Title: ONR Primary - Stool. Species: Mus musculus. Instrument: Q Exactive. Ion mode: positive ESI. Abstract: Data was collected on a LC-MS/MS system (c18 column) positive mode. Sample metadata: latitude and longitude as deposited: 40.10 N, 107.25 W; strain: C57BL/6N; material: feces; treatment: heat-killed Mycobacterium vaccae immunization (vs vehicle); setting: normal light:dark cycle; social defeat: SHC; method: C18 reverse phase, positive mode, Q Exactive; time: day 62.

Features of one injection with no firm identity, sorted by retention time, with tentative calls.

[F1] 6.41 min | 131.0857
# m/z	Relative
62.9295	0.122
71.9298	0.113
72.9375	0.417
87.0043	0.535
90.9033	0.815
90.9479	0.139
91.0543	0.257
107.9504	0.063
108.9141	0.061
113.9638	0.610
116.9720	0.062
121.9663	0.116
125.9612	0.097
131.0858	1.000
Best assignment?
Ion formula probably C10H11+. Some main peaks are unassigned, so the spectrum may be mixed.

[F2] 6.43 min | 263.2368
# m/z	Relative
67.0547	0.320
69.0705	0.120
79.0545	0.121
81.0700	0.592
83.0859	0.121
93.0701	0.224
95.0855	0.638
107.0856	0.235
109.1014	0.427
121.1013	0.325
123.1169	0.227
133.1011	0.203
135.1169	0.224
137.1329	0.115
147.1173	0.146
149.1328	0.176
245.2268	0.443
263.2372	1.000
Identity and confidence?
Ion formula C18H31O+; adduct and structure open. Class: Fatty Acyls. (p = 1.00).
Peaks:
263.2372 C18H31O+ (precursor)
245.2268 C18H29+ (H2O lost)
149.1328 C11H17+
147.1173 C11H15+
137.1329 C10H17+
135.1169 C10H15+
133.1011 C10H13+
123.1169 C9H15+
121.1013 C9H13+
109.1014 C8H13+
107.0856 C8H11+
95.0855 C7H11+
93.0701 C7H9+
83.0859 C6H11+
81.0700 C6H9+
79.0545 C6H7+
69.0705 C5H9+
67.0547 C5H7+

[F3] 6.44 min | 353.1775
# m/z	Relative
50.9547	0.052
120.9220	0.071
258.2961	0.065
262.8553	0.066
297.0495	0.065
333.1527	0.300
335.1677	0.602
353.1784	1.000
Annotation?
Likely formula C20H21FN4O ([M+H]+, ion C20H22FN4O+). This scan alone may not settle the call. (p = 0.72).
Peaks:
353.1784 C20H22FN4O+ (precursor)
335.1677 C20H20FN4+ (H2O lost)

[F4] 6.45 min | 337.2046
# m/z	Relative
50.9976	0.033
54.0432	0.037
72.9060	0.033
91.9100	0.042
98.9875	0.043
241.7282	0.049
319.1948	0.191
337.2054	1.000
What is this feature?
Formula candidates: C19H30ClN2O+, score 0.14. Neutral losses: H2O to 319.1948.

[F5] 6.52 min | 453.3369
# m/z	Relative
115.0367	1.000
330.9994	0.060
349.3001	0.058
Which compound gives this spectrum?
Ion formula probably C30H45O3+. Another ion of the same compound would help confirm this.

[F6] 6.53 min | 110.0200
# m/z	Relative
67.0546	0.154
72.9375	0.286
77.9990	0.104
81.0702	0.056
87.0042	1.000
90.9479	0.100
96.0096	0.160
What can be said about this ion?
Unassigned.

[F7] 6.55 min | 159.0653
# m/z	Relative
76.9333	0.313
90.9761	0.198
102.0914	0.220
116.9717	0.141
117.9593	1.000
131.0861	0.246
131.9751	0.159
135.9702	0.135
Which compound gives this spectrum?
Ion formula probably C7H11O4+. This spectrum alone may not be enough to confirm it.

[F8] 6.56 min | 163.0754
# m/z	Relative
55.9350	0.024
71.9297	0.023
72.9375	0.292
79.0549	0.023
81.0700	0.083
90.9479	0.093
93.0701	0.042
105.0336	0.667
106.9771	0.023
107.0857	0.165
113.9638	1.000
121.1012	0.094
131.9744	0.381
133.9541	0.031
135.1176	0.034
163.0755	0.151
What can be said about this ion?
Ion formula C10H11O2+; adduct and structure open. Some main peaks are unassigned, so the spectrum may be mixed.

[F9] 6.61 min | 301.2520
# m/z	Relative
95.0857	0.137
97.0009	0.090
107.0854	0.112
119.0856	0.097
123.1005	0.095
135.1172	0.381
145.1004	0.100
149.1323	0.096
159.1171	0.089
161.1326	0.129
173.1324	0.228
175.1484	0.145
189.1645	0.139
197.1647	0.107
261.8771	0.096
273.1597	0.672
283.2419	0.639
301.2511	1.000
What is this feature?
Ion formula C21H33O+; adduct and structure open. (p = 0.98).
Peaks:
301.2511 C21H33O+ (precursor)
283.2419 C21H31+ (H2O lost)
189.1645 C14H21+
175.1484 C13H19+
173.1324 C13H17+
161.1326 C12H17+
159.1171 C12H15+
149.1323 C11H17+
145.1004 C11H13+
135.1172 C10H15+
119.0856 C9H11+
107.0854 C8H11+
95.0857 C7H11+

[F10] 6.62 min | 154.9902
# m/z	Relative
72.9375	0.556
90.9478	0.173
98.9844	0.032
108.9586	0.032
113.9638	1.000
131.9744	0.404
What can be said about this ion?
Reads as inorganic or metal-containing ion. (p = 0.80)

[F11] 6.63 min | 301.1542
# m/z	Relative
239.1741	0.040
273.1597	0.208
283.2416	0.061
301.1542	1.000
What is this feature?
Likely formula C17H20N2O3 ([M+H]+, ion C17H21N2O3+). (p = 0.74).
Peaks:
301.1542 C17H21N2O3+ (precursor)
273.1597 C16H21N2O2+ (CO lost)

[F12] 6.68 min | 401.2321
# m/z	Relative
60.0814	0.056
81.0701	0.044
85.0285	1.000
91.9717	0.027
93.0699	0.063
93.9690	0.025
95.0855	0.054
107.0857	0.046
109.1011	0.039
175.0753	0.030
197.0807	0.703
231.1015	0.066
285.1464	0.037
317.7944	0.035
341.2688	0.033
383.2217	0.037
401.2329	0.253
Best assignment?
Ion formula C24H33O5+; adduct and structure open. This scan alone may not settle the call. (p = 0.97).
Peaks:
401.2329 C24H33O5+ (precursor)
231.1015 C14H15O3+
197.0807 C10H13O4+
107.0857 C8H11+
95.0855 C7H11+
93.0699 C7H9+
85.0285 C4H5O2+
81.0701 C6H9+

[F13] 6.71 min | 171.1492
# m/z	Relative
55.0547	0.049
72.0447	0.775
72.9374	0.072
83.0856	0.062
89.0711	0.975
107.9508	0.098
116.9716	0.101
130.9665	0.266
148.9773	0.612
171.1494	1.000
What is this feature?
[M+H]+ of C9H18N2O; best candidate, uncertain: 3-Cyclohexyl-1,1-dimethylurea, CN(C)C(=O)NC1CCCCC1. (p = 0.58).
Possible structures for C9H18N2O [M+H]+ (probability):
3-Cyclohexyl-1,1-dimethylurea, CN(C)C(=O)NC1CCCCC1 (0.58)
none of these (0.42)
Peaks:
171.1494 C9H19N2O+ (precursor)
89.0711 C3H9N2O+ (C6H10 lost)
83.0856 C6H11+ (C3H8N2O lost)
72.0447 C3H6NO+ (C6H13N lost)
55.0547 C4H7+

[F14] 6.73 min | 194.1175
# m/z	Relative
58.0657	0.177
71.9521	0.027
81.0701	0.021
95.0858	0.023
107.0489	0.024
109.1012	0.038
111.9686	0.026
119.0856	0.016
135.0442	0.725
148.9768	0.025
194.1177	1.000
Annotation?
[M]+ of C11H16NO2; best candidate, uncertain: (4-carboxyphenyl)methyl-trimethylazanium, C[N+](C)(C)Cc1ccc(C(=O)O)cc1. (p = 0.57).
Possible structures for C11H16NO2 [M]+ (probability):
(4-carboxyphenyl)methyl-trimethylazanium, C[N+](C)(C)Cc1ccc(C(=O)O)cc1 (0.57)
(3-carboxyphenyl)methyl-trimethylazanium, C[N+](C)(C)Cc1cccc(C(=O)O)c1 (0.06)
none of these (0.37)
Peaks:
194.1177 C11H16NO2+ (precursor)
135.0442 C8H7O2+ (C3H9N lost)
109.1012 C8H13+ (C3H3NO2 lost)
58.0657 C3H8N+

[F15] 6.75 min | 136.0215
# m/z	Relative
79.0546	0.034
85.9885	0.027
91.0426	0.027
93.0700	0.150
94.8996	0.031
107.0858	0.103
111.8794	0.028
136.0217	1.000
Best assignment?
Unassigned.

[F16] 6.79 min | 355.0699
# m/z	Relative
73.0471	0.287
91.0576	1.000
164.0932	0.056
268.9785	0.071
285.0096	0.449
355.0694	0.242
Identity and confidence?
Reads as siloxane background ion. (p = 0.95)

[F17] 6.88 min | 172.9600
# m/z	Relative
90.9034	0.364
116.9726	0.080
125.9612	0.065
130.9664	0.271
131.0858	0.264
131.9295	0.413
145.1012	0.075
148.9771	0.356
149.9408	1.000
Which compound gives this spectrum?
Reads as inorganic or metal-containing ion. (p = 0.80)

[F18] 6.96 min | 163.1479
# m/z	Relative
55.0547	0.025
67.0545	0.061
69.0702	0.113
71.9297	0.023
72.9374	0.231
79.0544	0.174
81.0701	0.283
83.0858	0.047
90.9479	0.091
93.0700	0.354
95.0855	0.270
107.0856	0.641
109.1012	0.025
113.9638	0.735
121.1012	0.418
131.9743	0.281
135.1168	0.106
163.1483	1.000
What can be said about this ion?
Ion formula C12H19+; adduct and structure open. Possibly formed in the source. (p = 0.99).
Peaks:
163.1483 C12H19+ (precursor)
135.1168 C10H15+ (C2H4 lost)
121.1012 C9H13+ (C3H6 lost)
107.0856 C8H11+ (C4H8 lost)
95.0855 C7H11+ (C5H8 lost)
93.0700 C7H9+ (C5H10 lost)
83.0858 C6H11+ (C6H8 lost)
81.0701 C6H9+ (C6H10 lost)
79.0544 C6H7+ (C6H12 lost)
69.0702 C5H9+ (C7H10 lost)
67.0545 C5H7+ (C7H12 lost)

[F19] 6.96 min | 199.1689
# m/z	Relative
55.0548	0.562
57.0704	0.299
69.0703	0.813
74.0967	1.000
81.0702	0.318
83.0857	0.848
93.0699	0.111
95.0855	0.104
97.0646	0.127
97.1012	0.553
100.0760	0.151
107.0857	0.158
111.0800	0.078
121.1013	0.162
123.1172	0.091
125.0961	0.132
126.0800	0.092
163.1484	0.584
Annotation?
Ion formula C12H23O2+; adduct and structure open. (p = 1.00).
Possible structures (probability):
5-Dodecanolide, CCCCCCCC1CCCC(=O)O1 as [M+H]+ (0.30)
3-hydroxylauric acid, CCCCCCCCCC(O)CC(=O)O as [M+H-H2O]+ (0.03)
none of these (0.67)
Peaks:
163.1484 C12H19+ (2 H2O lost)
125.0961 C8H13O+ (C4H10O lost)
123.1172 C9H15+ (C3H8O2 lost)
121.1013 C9H13+ (C3H10O2 lost)
111.0800 C7H11O+ (C5H12O lost)
107.0857 C8H11+ (C4H12O2 lost)
97.1012 C7H13+
97.0646 C6H9O+
95.0855 C7H11+
93.0699 C7H9+
83.0857 C6H11+
81.0702 C6H9+
69.0703 C5H9+
57.0704 C4H9+
55.0548 C4H7+

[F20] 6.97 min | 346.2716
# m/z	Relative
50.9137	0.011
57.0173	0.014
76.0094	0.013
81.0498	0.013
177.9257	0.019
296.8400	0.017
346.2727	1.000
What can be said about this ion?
Ion formula C20H37NNaO2+; adduct and structure open. Another ion of the same compound would help confirm this.

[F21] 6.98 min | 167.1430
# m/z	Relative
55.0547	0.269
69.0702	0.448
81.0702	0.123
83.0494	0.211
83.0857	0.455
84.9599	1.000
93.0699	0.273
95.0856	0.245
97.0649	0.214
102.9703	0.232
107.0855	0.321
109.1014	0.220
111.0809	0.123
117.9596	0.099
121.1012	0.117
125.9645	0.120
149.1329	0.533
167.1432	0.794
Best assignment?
Ion formula C11H19O+; adduct and structure open. (p = 1.00).
Peaks:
167.1432 C11H19O+ (precursor)
149.1329 C11H17+ (H2O lost)
121.1012 C9H13+ (C2H6O lost)
111.0809 C7H11O+ (C4H8 lost)
109.1014 C8H13+ (C3H6O lost)
107.0855 C8H11+ (C3H8O lost)
97.0649 C6H9O+ (C5H10 lost)
95.0856 C7H11+ (C4H8O lost)
93.0699 C7H9+ (C4H10O lost)
83.0857 C6H11+ (C5H8O lost)
83.0494 C5H7O+ (C6H12 lost)
81.0702 C6H9+ (C5H10O lost)
69.0702 C5H9+ (C6H10O lost)
55.0547 C4H7+

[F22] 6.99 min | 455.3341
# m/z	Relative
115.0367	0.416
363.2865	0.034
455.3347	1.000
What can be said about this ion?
Likely formula C24H48O6 ([M+Na]+, ion C24H48NaO6+). (p = 1.00).
Peaks:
455.3347 C24H48NaO6+ (precursor)
363.2865 C21H40NaO3+ (C3H8O3 lost)
115.0367 C3H8NaO3+

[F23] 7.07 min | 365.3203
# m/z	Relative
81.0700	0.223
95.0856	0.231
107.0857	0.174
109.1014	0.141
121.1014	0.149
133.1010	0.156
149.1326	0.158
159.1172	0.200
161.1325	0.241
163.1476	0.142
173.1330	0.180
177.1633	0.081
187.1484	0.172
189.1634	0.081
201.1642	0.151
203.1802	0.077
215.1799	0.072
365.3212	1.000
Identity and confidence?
Ion formula probably C27H41+. Class: Steroids and steroid derivatives. (p = 0.87).
Peaks:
365.3212 C27H41+ (precursor)
215.1799 C16H23+
203.1802 C15H23+
201.1642 C15H21+
189.1634 C14H21+
187.1484 C14H19+
177.1633 C13H21+
173.1330 C13H17+
163.1476 C12H19+
161.1325 C12H17+
159.1172 C12H15+
149.1326 C11H17+
133.1010 C10H13+
121.1014 C9H13+
109.1014 C8H13+
107.0857 C8H11+
95.0856 C7H11+
81.0700 C6H9+

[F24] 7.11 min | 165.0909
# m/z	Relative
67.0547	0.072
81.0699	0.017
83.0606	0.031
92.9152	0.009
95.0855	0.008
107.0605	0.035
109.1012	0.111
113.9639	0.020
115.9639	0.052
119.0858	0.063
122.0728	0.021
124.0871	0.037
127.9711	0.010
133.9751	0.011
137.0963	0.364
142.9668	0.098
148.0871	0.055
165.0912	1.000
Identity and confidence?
[M+H]+ of C10H12O2; best candidate, uncertain: Duroquinone, CC1=C(C)C(=O)C(C)=C(C)C1=O. (p = 0.62).
Possible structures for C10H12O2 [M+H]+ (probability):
Duroquinone, CC1=C(C)C(=O)C(C)=C(C)C1=O (0.62)
CC1=C2CCC(C)C=C2OC1=O (0.04)
none of these (0.34)
Peaks:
165.0912 C10H13O2+ (precursor)
137.0963 C9H13O+ (CO lost)
119.0858 C9H11+ (CH2O2 lost)
109.1012 C8H13+ (C2O2 lost)
81.0699 C6H9+ (C4H4O2 lost)
67.0547 C5H7+ (C5H6O2 lost)

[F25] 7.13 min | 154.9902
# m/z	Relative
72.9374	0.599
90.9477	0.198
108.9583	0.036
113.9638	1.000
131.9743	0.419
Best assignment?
Reads as inorganic or metal-containing ion. (p = 0.80)
